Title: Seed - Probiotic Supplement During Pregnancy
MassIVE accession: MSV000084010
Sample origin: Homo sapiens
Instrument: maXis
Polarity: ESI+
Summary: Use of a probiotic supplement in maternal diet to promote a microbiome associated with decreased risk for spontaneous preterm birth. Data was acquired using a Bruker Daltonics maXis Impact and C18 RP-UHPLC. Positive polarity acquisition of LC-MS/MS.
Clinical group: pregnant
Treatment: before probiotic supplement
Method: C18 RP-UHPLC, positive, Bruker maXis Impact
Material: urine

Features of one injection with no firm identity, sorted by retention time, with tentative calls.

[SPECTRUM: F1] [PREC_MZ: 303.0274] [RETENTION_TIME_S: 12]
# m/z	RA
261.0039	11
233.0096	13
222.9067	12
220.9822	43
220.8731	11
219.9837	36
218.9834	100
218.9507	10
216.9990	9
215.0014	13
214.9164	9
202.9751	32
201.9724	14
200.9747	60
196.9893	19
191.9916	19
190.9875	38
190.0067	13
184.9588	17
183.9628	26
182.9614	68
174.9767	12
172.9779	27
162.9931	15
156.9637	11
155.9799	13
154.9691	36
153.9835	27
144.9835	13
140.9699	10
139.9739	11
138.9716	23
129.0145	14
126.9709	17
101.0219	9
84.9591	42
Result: Likely inorganic or metal-containing ion. Estimated probability 0.80.

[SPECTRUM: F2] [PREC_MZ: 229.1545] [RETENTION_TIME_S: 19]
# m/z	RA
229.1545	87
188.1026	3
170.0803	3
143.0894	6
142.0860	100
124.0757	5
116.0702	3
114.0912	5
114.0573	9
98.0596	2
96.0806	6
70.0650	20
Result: [M]+ of C11H21N2O3; best candidate, uncertain: Tmap, CC(C(=O)N1CCCC1C(=O)[O-])[N+](C)(C)C. Estimated probability 0.68.
Chance of each structure: Tmap, CC(C(=O)N1CCCC1C(=O)[O-])[N+](C)(C)C as [M]+, p=0.68 | C[N+](C)(C)CCC(=O)N1CCCC1C(=O)O as [M]+ (in silico), p=0.03 | something else, p=0.29
Peak formulas, by exact mass: 70.0650: C4H8N+ | 96.0806: C6H10N+ | 114.0912: C6H12NO+ | 124.0757: C7H10NO+ | 142.0860: C7H12NO2+ (C4H9NO lost) | 229.1545: C11H21N2O3+ precursor

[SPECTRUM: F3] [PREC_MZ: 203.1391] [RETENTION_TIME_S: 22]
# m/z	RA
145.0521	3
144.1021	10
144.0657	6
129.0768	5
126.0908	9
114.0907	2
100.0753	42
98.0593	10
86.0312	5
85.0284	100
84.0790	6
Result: Best ion formula, uncertain: C9H19N2O3+. Estimated probability 0.54.
Peak formulas, by exact mass: 85.0284: C4H5O2+ | 98.0593: C5H8NO+ | 100.0753: C5H10NO+ | 126.0908: C7H12NO+ (C2H7NO2 lost) | 144.0657: C6H10NO3+ (C3H9N lost) | 144.1021: C7H14NO2+ (C2H5NO lost)

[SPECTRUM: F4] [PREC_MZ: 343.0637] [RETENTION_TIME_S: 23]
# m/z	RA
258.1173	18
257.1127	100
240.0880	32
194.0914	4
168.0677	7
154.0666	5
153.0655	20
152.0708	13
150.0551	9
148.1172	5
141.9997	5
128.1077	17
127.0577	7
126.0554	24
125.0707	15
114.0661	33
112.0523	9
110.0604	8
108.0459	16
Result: Small ions: 153.0655 C7H9N2O2+, 152.0708 C8H10NO2+, 125.0707 C6H9N2O+, 114.0661 C4H8N3O+, 110.0604 C6H8NO+.

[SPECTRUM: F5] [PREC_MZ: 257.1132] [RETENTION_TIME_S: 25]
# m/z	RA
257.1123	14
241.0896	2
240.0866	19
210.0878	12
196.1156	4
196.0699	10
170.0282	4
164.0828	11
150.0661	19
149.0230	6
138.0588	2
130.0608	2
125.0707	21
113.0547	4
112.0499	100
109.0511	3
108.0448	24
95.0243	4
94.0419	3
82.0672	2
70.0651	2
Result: Ion formula C11H17N2O5+; adduct and structure open. A better scan would help confirm this.

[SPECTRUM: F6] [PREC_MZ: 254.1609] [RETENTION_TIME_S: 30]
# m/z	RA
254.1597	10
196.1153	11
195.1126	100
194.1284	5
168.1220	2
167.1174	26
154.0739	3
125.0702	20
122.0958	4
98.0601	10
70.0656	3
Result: Tentatively Verpacamide A, NC(N)=NCCCC1NC(=O)C2CCCN2C1=O or a related isomer (C11H19N5O2, [M+H]+). Likely class: Carboxylic acids and derivatives. Estimated probability 0.68.
Chance of each structure for C11H19N5O2 [M+H]+: Verpacamide A, NC(N)=NCCCC1NC(=O)C2CCCN2C1=O, p=0.68 | something else, p=0.32
Peak formulas, by exact mass: 98.0601: C5H8NO+ | 122.0958: C8H12N+ | 125.0702: C6H9N2O+ | 167.1174: C9H15N2O+ (C2H5N3O lost) | 194.1284: C10H16N3O+ (CH4N2O lost) | 195.1126: C10H15N2O2+ (CH5N3 lost) | 254.1597: C11H20N5O2+ precursor

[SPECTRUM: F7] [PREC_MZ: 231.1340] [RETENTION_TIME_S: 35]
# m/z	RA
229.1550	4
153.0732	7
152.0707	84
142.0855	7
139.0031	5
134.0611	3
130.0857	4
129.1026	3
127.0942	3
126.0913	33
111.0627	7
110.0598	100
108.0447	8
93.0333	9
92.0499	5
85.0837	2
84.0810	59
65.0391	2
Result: [M+H]+ of C10H18N2O4; best candidate, uncertain: N,N'-Diacetyl-lysine, CC(=O)NCCCCC(NC(C)=O)C(=O)O. Estimated probability 0.67.
Chance of each structure for C10H18N2O4 [M+H]+: N,N'-Diacetyl-lysine, CC(=O)NCCCCC(NC(C)=O)C(=O)O, p=0.67 | something else, p=0.33
Peak formulas, by exact mass: 84.0810: C5H10N+ | 92.0499: C6H6N+ | 93.0333: C6H5O+ | 108.0447: C6H6NO+ | 110.0598: C6H8NO+ | 126.0913: C7H12NO+ | 142.0855: C7H12NO2+ (C3H7NO2 lost) | 152.0707: C8H10NO2+ (C2H9NO2 lost)

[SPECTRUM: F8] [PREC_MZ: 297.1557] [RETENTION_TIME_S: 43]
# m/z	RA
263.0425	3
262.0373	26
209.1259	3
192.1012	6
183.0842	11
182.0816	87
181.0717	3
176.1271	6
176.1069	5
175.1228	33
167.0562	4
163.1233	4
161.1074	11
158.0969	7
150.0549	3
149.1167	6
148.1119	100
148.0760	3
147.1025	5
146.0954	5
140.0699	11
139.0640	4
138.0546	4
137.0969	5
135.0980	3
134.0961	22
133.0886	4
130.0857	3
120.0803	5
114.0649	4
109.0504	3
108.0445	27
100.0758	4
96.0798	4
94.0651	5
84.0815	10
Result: Small ions: 161.1074 C10H13N2+, 148.1119 C10H14N+, 140.0699 C7H10NO2+, 134.0961 C9H12N+, 108.0445 C6H6NO+.

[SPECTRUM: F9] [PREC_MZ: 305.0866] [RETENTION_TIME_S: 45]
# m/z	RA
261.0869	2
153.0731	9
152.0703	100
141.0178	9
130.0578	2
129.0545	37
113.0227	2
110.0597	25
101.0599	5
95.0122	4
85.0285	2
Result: Ion formula C12H17O9+; adduct and structure open. Another ion of the same compound would help confirm this. Some main peaks are unassigned, so the spectrum may be mixed.

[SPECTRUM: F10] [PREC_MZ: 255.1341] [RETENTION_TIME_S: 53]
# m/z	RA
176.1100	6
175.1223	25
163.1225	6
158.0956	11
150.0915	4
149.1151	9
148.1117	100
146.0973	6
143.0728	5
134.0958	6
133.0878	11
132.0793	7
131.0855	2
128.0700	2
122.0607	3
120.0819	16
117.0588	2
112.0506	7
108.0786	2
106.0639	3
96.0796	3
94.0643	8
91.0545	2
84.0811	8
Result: Ion C12H19N2O4+, likely [M+H]+ of C12H18N2O4; structure open. Estimated probability 0.90.
Chance of each structure for C12H18N2O4 [M+H]+: pyrraline, NC(CCCCn1c(C=O)ccc1CO)C(=O)O, p=0.30 | something else, p=0.70
Peak formulas, by exact mass: 84.0811: C5H10N+ | 94.0643: C6H8N+ | 133.0878: C9H11N+• | 134.0958: C9H12N+ | 148.1117: C10H14N+ | 150.0915: C9H12NO+ | 158.0956: C11H12N+ (CH7NO4 lost) | 163.1225: C10H15N2+ (C2H4O4 lost) | 175.1223: C11H15N2+ (CH4O4 lost)

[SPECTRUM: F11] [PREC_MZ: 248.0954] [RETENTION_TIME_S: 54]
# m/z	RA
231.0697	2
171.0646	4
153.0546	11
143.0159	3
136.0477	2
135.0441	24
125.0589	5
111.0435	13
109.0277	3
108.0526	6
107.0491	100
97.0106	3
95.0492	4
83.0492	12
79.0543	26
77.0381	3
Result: Best ion formula, uncertain: C10H18NO4S+. Estimated probability 0.77.
Peak formulas, by exact mass: 79.0543: C6H7+ | 83.0492: C5H7O+ | 107.0491: C7H7O+ | 111.0435: C6H7O2+ | 125.0589: C7H9O2+ | 135.0441: C8H7O2+ | 153.0546: C8H9O3+ (C2H9NOS lost)

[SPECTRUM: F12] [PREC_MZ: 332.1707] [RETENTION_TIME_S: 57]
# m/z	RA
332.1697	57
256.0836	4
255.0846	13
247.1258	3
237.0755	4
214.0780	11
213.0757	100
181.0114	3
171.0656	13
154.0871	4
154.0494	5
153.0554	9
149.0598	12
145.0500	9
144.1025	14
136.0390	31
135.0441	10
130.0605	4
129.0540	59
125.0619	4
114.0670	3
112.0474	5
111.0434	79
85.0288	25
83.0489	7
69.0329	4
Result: Probably CAR 8:2;O3, C15H25NO7, as [M+H]+. Estimated probability 0.71.
Peak formulas, by exact mass: 83.0489: C5H7O+ | 85.0288: C4H5O2+ | 111.0434: C6H7O2+ | 129.0540: C6H9O3+ | 135.0441: C8H7O2+ | 136.0390: C7H6NO2+ | 144.1025: C7H14NO2+ | 145.0500: C6H9O4+ | 149.0598: C9H9O2+ | 154.0494: C7H8NO3+ | 171.0656: C8H11O4+ | 213.0757: C10H13O5+ | 237.0755: C12H13O5+ (C3H13NO2 lost) | 332.1697: C15H26NO7+ precursor

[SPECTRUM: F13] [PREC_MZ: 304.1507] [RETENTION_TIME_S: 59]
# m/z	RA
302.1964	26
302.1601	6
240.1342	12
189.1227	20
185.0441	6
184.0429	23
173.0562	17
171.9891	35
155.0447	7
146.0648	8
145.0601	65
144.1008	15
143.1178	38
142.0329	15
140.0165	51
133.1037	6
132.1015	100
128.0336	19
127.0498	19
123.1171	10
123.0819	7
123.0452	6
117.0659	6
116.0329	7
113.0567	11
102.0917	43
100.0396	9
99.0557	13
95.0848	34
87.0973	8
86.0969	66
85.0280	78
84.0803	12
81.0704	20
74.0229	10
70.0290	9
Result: Best ion formula, uncertain: C12H22N3O6+. Estimated probability 0.53.
Chance of each structure for C12H21N3O6 [M+H]+: Asp-Gly-Leu, CC(C)CC(NC(=O)CNC(=O)C(N)CC(=O)O)C(=O)O, p=0.14 | Gly-Asp-Leu, CC(C)CC(NC(=O)C(CC(=O)O)NC(=O)CN)C(=O)O, p=0.08 | Asp-Gly-Ile, CCC(C)C(NC(=O)CNC(=O)C(N)CC(=O)O)C(=O)O, p=0.07 | something else, p=0.71
Peak formulas, by exact mass: 70.0290: C3H4NO+ | 74.0229: C2H4NO2+ | 81.0704: C6H9+ | 84.0803: C5H10N+ | 85.0280: C4H5O2+ | 86.0969: C5H12N+ | 95.0848: C7H11+ | 99.0557: C4H7N2O+ | 100.0396: C4H6NO2+ | 102.0917: C5H12NO+ | 117.0659: C4H9N2O2+ | 123.1171: C9H15+ | 127.0498: C5H7N2O2+ | 128.0336: C5H6NO3+ | 132.1015: C6H14NO2+ | 143.1178: C7H15N2O+ | 144.1008: C7H14NO2+ | 145.0601: C5H9N2O3+ | 155.0447: C6H7N2O3+ | 173.0562: C6H9N2O4+ | 189.1227: C8H17N2O3+ | 240.1342: C11H18N3O3+ (CH2O2 + H2O lost)

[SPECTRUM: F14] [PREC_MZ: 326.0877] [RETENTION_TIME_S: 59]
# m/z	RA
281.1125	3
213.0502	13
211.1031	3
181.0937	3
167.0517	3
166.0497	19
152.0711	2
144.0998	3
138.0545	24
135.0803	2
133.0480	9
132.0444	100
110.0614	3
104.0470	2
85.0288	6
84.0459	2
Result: Best ion formula, uncertain: C14H16NO8+. Another ion of the same compound would help confirm this. Estimated probability 0.71.
Peak formulas, by exact mass: 85.0288: C4H5O2+ | 132.0444: C8H6NO+ | 138.0545: C7H8NO2+ | 166.0497: C8H8NO3+

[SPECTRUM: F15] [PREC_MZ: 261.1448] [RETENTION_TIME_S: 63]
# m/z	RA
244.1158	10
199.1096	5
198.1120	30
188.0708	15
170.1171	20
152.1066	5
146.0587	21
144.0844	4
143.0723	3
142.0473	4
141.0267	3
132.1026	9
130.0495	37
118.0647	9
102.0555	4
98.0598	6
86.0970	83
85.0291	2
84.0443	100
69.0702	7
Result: Tentatively gamma-Glutamylleucine, CC(C)CC(NC(=O)CCC(N)C(=O)O)C(=O)O or a related isomer (C11H20N2O5, [M+H]+). Estimated probability 0.55.
Chance of each structure for C11H20N2O5 [M+H]+: gamma-Glutamylleucine, CC(C)CC(NC(=O)CCC(N)C(=O)O)C(=O)O, p=0.55 | gamma-Glu-Ile, CCC(C)C(NC(=O)CCC(N)C(=O)O)C(=O)O, p=0.15 | 2-[[(4S)-4-amino-4-carboxybutanoyl]amino]hexanoic acid, CCCCC(NC(=O)CCC(N)C(=O)O)C(=O)O, p=0.08 | something else, p=0.22
Peak formulas, by exact mass: 69.0702: C5H9+ | 84.0443: C4H6NO+ | 86.0970: C5H12N+ | 98.0598: C5H8NO+ | 118.0647: C8H8N+ | 130.0495: C5H8NO3+ | 132.1026: C6H14NO2+ | 152.1066: C9H14NO+ | 170.1171: C9H16NO2+ (C2H5NO3 lost) | 198.1120: C10H16NO3+ (CH5NO2 lost)

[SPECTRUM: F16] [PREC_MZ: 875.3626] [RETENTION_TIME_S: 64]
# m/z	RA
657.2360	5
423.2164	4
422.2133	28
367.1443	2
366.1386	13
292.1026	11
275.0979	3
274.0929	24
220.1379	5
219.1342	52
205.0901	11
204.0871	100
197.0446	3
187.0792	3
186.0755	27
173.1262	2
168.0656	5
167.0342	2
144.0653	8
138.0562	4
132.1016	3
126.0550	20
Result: Best ion formula, uncertain: C34H59N4O22+. Estimated probability 0.58.
Peak formulas, by exact mass: 126.0550: C6H8NO2+ | 144.0653: C6H10NO3+ | 168.0656: C8H10NO3+ | 186.0755: C8H12NO4+ | 204.0871: C8H14NO5+ | 219.1342: C9H19N2O4+ | 292.1026: C11H18NO8+ | 366.1386: C14H24NO10+ | 422.2133: C17H32N3O9+ | 657.2360: C25H41N2O18+
